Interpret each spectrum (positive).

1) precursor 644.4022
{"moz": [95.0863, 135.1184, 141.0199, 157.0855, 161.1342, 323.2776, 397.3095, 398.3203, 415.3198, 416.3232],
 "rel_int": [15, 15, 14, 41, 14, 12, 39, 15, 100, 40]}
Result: Ion formula probably C33H58NO11+. This ion alone may not settle the call. Retention time: 253 s.
Peaks:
  95.0863 C7H11+
  157.0855 C8H13O3+
  415.3198 C27H43O3+

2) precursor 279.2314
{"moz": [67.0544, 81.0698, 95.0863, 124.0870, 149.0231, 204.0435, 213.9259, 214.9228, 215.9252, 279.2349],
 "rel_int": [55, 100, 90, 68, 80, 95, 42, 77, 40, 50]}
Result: Composition C18H31O2+; not identified further. Retention time: 253 s.

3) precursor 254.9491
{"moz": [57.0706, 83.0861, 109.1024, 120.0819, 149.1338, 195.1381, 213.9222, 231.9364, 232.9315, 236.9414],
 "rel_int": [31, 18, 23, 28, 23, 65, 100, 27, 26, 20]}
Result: Likely inorganic or metal-containing ion. A better scan would help confirm this. Retention time: 253 s.

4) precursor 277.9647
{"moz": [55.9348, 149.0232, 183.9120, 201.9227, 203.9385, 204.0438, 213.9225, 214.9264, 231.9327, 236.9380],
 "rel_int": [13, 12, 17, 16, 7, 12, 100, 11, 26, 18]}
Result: Likely inorganic or metal-containing ion. Retention time: 254 s.

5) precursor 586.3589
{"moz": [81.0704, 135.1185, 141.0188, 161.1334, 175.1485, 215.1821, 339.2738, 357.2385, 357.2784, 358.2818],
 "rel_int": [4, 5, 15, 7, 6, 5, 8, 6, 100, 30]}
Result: Tentatively chenodeoxycholoyl-24-O-(beta-glucuronate), CC(CCC(=O)OC1OC(C(=O)O)C(O)C(O)C1O)C1CCC2C3C(O)CC4CC(O)CCC4(C)C3CCC12C or a related isomer (C30H48O10, [M+NH4]+). Likely class: Steroids and steroid derivatives. A better scan would help confirm this. Retention time: 255 s.
Ranked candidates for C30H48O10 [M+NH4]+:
  chenodeoxycholoyl-24-O-(beta-glucuronate), CC(CCC(=O)OC1OC(C(=O)O)C(O)C(O)C1O)C1CCC2C3C(O)CC4CC(O)CCC4(C)C3CCC12C 0.21
  hyodeoxycholate 6-O-(beta-glucuronate), CC(CCC(=O)O)C1CCC2C3CC(OC4OC(C(=O)O)C(O)C(O)C4O)C4CC(O)CCC4(C)C3CCC12C 0.08
  CC(CCC(=O)O)C1CCC2C3C(O)CC4CC(OC5OC(C(=O)O)C(O)C(O)C5O)CCC4(C)C3CCC12C 0.06
  deoxycholic acid 3-glucuronide, CC(CCC(=O)O)C1CCC2C3CCC4CC(OC5OC(C(=O)O)C(O)C(O)C5O)CCC4(C)C3CC(O)C12C 0.05
  deoxycholoyl-24-O-(beta-glucuronate), CC(CCC(=O)OC1OC(C(=O)O)C(O)C(O)C1O)C1CCC2C3CCC4CC(O)CCC4(C)C3CC(O)C12C 0.04
  something else 0.56
Peaks:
  81.0704 C6H9+
  141.0188 C6H5O4+
  175.1485 C13H19+
  357.2784 C24H37O2+

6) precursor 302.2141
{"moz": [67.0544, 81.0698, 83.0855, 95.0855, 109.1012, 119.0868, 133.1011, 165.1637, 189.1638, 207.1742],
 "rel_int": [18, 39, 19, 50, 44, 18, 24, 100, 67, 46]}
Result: Ion formula probably C16H32NO2S+. Retention time: 257 s.
Peaks:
  67.0544 C5H7+
  81.0698 C6H9+
  83.0855 C6H11+
  95.0855 C7H11+
  109.1012 C8H13+
  133.1011 C10H13+
  165.1637 C12H21+
  189.1638 C14H21+
  207.1742 C14H23O+

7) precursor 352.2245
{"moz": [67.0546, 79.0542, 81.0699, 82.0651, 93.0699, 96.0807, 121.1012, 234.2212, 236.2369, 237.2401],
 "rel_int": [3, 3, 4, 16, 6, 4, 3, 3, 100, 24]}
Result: Composition C16H35NO5P+; not identified further. Retention time: 257 s.

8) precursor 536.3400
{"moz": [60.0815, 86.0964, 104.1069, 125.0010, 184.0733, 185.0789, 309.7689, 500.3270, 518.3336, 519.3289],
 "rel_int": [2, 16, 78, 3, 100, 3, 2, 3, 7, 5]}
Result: Low-mass fragments fit 104.1069 C5H14NO+, 86.0964 C5H12N+. No formula scored well. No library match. Retention time: 258 s.

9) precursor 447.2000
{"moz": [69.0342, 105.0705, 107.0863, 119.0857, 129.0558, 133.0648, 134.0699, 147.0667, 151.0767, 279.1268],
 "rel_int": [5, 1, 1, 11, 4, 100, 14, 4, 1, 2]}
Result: Likely formula C24H30O8 ([M+H]+, ion C24H31O8+). Likely class: Benzene and substituted derivatives. Retention time: 258 s.
Peaks:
  69.0342 C4H5O+
  119.0857 C9H11+
  133.0648 C9H9O+

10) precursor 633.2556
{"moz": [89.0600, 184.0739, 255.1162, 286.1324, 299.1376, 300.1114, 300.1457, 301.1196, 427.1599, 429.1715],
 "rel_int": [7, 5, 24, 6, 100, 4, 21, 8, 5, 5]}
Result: Ion formula probably C33H37N4O9+. This spectrum alone may not be enough to confirm it. Retention time: 260 s.
Peaks:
  255.1162 C20H15+
  286.1324 C19H16N3+
  299.1376 C17H19N2O3+
  300.1114 C19H14N3O+
  300.1457 C14H22NO6+
  301.1196 C16H17N2O4+
  427.1599 C21H23N4O6+

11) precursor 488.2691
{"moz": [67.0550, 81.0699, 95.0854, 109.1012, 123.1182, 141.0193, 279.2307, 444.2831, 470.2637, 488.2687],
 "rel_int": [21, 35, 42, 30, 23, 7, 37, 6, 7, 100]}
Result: Tentatively CN(C)c1ccc(C(O)(c2ccc(N(C)C)cc2)c2ccc(Nc3ccccc3)c3ccccc23)cc1 (C33H33N3O, [M+H]+). A better scan would help confirm this. Retention time: 261 s.
Ranked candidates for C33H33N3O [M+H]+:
  CN(C)c1ccc(C(O)(c2ccc(N(C)C)cc2)c2ccc(Nc3ccccc3)c3ccccc23)cc1 0.60
  something else 0.40
Peaks:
  67.0550 C5H7+
  81.0699 C6H9+
  95.0854 C7H11+
  109.1012 C8H13+
  488.2687 C33H34N3O+ precursor

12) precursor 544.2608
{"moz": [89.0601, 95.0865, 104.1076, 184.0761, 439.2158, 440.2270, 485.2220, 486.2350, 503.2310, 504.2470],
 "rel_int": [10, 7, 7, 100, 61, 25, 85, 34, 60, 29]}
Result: Low-mass fragments fit 104.1076 C5H14NO+, 89.0601 C4H9O2+. No formula scored well. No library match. Retention time: 261 s.

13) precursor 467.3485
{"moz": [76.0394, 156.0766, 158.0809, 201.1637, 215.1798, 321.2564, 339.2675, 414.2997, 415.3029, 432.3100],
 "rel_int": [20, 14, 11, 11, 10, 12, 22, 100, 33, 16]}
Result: Likely Glycoursodeoxycholic acid, CC(CCC(=O)NCC(=O)O)C1CCC2C3C(O)CC4CC(O)CCC4(C)C3CCC12C or a close isomer (C26H43NO5, [M+NH4]+). Likely class: Steroids and steroid derivatives. Retention time: 262 s.
Peaks:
  76.0394 C2H6NO2+
  158.0809 C7H12NO3+
  201.1637 C15H21+
  215.1798 C16H23+
  321.2564 C24H33+
  339.2675 C24H35O+
  414.2997 C26H40NO3+
  432.3100 C26H42NO4+

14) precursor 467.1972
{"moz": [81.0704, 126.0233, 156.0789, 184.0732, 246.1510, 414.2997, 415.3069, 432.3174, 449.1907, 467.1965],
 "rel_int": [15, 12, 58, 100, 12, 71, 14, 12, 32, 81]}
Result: Low-mass fragments fit 81.0704 C6H9+. No formula scored well. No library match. Retention time: 264 s.

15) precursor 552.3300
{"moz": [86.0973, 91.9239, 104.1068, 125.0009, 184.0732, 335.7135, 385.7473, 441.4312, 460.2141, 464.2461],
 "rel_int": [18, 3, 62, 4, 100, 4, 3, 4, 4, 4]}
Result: Tentatively the lipid LPC 18:2;O2 (C26H50NO9P, [M+H]+). Retention time: 264 s.
Peaks:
  86.0973 C5H12N+
  104.1068 C5H14NO+
  184.0732 C5H15NO4P+

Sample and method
Organism or sample type: Homo sapiens
Instrument: Q Exactive
Preparation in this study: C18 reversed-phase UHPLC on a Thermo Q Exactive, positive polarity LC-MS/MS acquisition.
Method: C18 RP-UHPLC, positive mode, Q Exactive
Material: blood plasma
Title: ONR HumanStudy
Repository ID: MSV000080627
